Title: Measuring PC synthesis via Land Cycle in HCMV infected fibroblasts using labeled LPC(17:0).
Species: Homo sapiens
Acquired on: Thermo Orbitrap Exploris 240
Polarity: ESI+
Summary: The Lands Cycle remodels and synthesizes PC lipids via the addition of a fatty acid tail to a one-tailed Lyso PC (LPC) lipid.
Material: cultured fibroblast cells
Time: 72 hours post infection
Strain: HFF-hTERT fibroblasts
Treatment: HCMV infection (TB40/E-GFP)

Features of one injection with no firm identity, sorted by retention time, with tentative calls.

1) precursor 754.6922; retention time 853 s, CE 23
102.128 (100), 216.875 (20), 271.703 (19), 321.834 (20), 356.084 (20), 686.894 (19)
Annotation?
Best ion formula, uncertain: C46H92NO6+. (p = 0.68)

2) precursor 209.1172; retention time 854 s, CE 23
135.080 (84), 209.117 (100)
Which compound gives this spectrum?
Likely formula C12H16O3 ([M+H]+, ion C12H17O3+). (p = 0.84)

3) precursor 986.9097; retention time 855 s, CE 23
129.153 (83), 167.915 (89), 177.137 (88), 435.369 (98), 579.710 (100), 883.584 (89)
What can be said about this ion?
Best ion formula, uncertain: C63H120NO6+. This scan alone may not settle the call.

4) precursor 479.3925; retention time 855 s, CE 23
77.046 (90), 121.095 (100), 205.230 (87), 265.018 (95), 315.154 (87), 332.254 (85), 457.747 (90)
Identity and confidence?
Best ion formula, uncertain: C29H52NO4+. The selected precursor is its M+1 isotope peak.

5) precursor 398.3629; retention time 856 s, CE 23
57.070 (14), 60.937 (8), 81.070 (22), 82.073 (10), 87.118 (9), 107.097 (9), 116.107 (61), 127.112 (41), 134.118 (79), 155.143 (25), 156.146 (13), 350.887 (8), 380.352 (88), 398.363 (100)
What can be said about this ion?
Mass differences fit H2O to 380.352. Tentatively the lipid FA 18:1 amide of diisopropanolamine (C24H47NO3, [M+H]+). (p = 0.58) The spectrum may be mixed.

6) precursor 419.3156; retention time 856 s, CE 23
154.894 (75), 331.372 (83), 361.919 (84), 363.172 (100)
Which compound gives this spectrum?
Best ion formula, uncertain: C26H43O4+. Much of the strong signal is not assigned to this ion.

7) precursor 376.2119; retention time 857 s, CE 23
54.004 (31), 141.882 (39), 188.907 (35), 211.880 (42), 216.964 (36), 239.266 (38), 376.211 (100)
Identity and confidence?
Best ion formula, uncertain: C21H30NO5+. This scan alone may not settle the call. Much of the strong signal is not assigned to this ion.

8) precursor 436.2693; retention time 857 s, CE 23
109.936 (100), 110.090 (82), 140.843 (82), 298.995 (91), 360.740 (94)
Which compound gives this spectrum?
Best ion formula, uncertain: C24H38NO6+. Much of the strong signal is not assigned to this ion.

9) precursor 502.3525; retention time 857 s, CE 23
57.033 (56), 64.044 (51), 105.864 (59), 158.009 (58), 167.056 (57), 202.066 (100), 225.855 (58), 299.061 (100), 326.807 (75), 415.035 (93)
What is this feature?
Best ion formula, uncertain: C30H48NO5+. Much of the strong signal is not assigned to this ion.

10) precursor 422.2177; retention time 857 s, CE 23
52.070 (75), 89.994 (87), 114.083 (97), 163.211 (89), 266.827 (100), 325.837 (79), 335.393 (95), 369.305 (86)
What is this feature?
Best ion formula, uncertain: C22H32NO7+. This scan alone may not settle the call. Much of the strong signal is not assigned to this ion.

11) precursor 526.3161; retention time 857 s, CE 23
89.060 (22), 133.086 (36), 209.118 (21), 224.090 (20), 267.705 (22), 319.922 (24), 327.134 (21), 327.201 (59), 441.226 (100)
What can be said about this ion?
Formula: undetermined. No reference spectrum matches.

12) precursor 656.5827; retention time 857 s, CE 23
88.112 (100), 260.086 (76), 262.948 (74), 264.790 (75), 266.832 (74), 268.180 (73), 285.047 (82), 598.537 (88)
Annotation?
Best ion formula, uncertain: C39H78NO6+. This scan alone may not settle the call. Much of the strong signal is not assigned to this ion.

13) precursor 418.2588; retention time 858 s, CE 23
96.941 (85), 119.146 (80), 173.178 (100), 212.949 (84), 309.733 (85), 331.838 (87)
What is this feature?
Best ion formula, uncertain: C24H36NO5+.

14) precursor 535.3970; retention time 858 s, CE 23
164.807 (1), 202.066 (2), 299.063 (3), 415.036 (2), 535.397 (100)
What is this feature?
Composition C30H56NaO6+; not identified further. This ion alone may not settle the call.

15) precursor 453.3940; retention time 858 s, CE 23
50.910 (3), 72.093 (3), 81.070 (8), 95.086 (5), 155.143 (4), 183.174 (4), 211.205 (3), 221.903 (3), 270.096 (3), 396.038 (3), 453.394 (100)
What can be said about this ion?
Fragment formulas: 211.205 C14H27O+, 183.174 C12H23O+, 155.143 C10H19O+, 95.086 C7H11+, 81.070 C6H9+. Likely formula C28H54O5 ([M+H-H2O]+, ion C28H53O4+). (p = 0.74)

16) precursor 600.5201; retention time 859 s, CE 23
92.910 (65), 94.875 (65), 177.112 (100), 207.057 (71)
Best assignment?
Best ion formula, uncertain: C35H70NO6+. This scan alone may not settle the call. Much of the strong signal is not assigned to this ion.

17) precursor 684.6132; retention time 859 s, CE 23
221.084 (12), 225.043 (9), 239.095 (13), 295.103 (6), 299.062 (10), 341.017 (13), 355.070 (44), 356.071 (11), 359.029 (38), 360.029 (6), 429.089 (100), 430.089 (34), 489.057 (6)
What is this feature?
Reads as siloxane background ion. (p = 0.95) The spectrum may be mixed.

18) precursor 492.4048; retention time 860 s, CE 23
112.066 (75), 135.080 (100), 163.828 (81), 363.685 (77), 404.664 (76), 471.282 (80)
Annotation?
Best ion formula, uncertain: C30H54NO4+. This scan alone may not settle the call. Much of the strong signal is not assigned to this ion.

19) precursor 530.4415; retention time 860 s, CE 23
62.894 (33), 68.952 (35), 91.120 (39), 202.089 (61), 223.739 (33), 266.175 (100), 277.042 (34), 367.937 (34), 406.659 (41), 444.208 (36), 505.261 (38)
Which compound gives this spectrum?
Composition C30H60NO6+; not identified further. This scan alone may not settle the call. Much of the strong signal is not assigned to this ion.

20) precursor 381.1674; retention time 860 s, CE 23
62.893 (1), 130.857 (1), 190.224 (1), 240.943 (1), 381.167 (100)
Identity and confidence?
Best ion formula, uncertain: C21H26NaO5+. This ion alone may not settle the call.

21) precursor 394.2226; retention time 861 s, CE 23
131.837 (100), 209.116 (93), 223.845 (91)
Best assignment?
Best ion formula, uncertain: C21H32NO6+. This scan alone may not settle the call.

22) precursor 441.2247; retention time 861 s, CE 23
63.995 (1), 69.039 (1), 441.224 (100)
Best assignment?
Best ion formula, uncertain: C24H34NaO6+. This ion alone may not settle the call.

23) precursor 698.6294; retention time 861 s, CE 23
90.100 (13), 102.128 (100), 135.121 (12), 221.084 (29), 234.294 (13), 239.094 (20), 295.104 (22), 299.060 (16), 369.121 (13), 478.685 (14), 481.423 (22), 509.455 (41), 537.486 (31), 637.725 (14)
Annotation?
Composition C42H84NO6+; not identified further.

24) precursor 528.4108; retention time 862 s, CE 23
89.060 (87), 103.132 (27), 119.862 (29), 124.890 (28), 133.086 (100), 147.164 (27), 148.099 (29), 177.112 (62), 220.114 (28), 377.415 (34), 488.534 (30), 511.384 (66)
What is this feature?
Mass differences fit NH3 to 511.384. Tentatively CCCCCCCCCCOCCOCCOCCOCCOCCOCCOCCOCCO or a related isomer (C26H54O9, [M+NH4]+). (p = 0.60).
Structure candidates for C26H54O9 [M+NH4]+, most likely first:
- CCCCCCCCCCOCCOCCOCCOCCOCCOCCOCCOCCO (0.60)
- not listed (0.40)

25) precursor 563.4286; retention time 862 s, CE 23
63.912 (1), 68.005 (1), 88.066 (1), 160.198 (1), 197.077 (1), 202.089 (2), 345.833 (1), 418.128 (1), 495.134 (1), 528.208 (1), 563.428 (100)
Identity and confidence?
Best ion formula, uncertain: C32H60NaO6+. This scan alone may not settle the call.

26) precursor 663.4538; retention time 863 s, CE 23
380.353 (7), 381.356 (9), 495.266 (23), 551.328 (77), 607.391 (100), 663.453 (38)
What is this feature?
Mass differences fit C4H8 to 607.391. Fragments: 607.391 C38H56O4P+, 551.328 C34H48O4P+, 495.266 C30H40O4P+. [M+H]+ of C42H63O4P, probably Tris(2,4-di-tert-butylphenyl)phosphate, CC(C)(C)c1ccc(OP(=O)(Oc2ccc(C(C)(C)C)cc2C(C)(C)C)Oc2ccc(C(C)(C)C)cc2C(C)(C)C)c(C(C)(C)C)c1. Likely class: Organic phosphoric acids and derivatives. (p = 0.78).
Structure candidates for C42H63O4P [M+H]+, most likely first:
- Tris(2,4-di-tert-butylphenyl)phosphate, CC(C)(C)c1ccc(OP(=O)(Oc2ccc(C(C)(C)C)cc2C(C)(C)C)Oc2ccc(C(C)(C)C)cc2C(C)(C)C)c(C(C)(C)C)c1 (0.78)
- not listed (0.22)

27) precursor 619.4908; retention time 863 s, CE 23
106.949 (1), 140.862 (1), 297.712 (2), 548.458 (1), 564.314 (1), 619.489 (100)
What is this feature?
Composition C36H68NaO6+; not identified further. This ion alone may not settle the call.

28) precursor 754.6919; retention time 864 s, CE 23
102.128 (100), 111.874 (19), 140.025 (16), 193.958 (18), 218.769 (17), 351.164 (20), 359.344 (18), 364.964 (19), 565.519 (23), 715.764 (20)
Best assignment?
Best ion formula, uncertain: C46H92NO6+.

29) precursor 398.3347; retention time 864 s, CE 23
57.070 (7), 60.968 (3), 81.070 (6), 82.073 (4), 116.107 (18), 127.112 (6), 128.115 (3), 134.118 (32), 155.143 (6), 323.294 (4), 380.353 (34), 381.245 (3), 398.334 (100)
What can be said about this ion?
Composition C24H45O4+; not identified further. The selected precursor is its M+1 isotope peak. The spectrum may be mixed.
